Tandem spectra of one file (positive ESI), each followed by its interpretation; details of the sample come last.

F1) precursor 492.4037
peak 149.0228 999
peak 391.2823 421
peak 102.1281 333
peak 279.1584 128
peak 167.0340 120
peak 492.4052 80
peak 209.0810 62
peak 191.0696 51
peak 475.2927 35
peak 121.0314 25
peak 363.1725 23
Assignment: Best ion formula, uncertain: C30H54NO4+. A better scan would help confirm this. Elutes at 8.0 min.
Annotated peaks: 492.4052: C30H54NO4+ precursor; 391.2823: C24H39O4+; 279.1584: C16H23O4+; 209.0810: C11H13O4+; 191.0696: C11H11O3+; 167.0340: C8H7O4+; 149.0228: C8H5O3+

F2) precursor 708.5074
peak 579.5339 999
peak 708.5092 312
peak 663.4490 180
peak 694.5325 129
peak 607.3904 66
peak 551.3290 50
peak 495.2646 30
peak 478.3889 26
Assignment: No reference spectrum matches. Candidate ion formulas, none certain: C42H72NNaO4P+ 0.10. Losses from the precursor: C2H7N to 663.4490. Elutes at 7.7 min.

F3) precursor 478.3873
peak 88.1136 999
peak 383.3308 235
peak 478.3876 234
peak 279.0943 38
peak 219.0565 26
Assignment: Best ion formula, uncertain: C29H52NO4+. A better scan would help confirm this. Elutes at 7.9 min.

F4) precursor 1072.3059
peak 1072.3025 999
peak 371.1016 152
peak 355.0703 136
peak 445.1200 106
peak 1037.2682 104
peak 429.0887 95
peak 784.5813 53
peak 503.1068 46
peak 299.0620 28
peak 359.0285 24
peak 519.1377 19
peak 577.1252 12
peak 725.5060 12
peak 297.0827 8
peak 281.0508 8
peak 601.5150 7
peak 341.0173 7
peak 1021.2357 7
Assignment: Likely siloxane background ion. Elutes at 7.7 min.

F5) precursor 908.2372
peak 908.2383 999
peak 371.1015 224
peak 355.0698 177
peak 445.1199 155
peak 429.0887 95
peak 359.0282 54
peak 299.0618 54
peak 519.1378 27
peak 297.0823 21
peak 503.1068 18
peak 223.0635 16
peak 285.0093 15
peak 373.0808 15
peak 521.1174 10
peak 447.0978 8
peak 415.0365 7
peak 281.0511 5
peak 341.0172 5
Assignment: Likely siloxane background ion. Elutes at 7.9 min.

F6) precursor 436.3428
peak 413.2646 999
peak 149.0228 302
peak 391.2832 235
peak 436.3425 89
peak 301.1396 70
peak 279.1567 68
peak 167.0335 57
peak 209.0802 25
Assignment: The ion is C26H46NO4+. A better scan would help confirm this. Much of the strong signal is not assigned to this ion. Elutes at 7.8 min.

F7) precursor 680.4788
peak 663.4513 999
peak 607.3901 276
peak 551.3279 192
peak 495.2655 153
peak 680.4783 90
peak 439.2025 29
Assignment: [M+NH4]+ of C42H63O4P, probably Tris(2,4-di-tert-butylphenyl)phosphate, CC(C)(C)c1ccc(OP(=O)(Oc2ccc(C(C)(C)C)cc2C(C)(C)C)Oc2ccc(C(C)(C)C)cc2C(C)(C)C)c(C(C)(C)C)c1. Likely class: Organic phosphoric acids and derivatives. Elutes at 7.7 min.
Possible structures for C42H63O4P [M+NH4]+ (probability): Tris(2,4-di-tert-butylphenyl)phosphate, CC(C)(C)c1ccc(OP(=O)(Oc2ccc(C(C)(C)C)cc2C(C)(C)C)Oc2ccc(C(C)(C)C)cc2C(C)(C)C)c(C(C)(C)C)c1 (73%); tris(3,5-ditert-butylphenyl) phosphate, CC(C)(C)c1cc(OP(=O)(Oc2cc(C(C)(C)C)cc(C(C)(C)C)c2)Oc2cc(C(C)(C)C)cc(C(C)(C)C)c2)cc(C(C)(C)C)c1 (4%); none of these (23%)
Annotated peaks: 680.4783: C42H67NO4P+ precursor; 663.4513: C42H64O4P+ loss of NH3; 607.3901: C38H56O4P+ loss of C4H11N; 551.3279: C34H48O4P+; 495.2655: C30H40O4P+

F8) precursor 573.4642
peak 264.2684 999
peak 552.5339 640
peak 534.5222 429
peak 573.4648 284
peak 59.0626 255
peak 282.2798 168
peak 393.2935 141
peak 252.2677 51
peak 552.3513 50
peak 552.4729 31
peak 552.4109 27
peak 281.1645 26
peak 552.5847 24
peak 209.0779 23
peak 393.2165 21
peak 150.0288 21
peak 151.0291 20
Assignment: The ion is C35H66KO3+. Another ion of the same compound would help confirm this. Much of the strong signal is not assigned to this ion. Elutes at 7.9 min.

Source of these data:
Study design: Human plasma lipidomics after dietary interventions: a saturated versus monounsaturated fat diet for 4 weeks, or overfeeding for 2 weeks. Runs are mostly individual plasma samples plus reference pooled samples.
This injection: run type: pooled QC
Study: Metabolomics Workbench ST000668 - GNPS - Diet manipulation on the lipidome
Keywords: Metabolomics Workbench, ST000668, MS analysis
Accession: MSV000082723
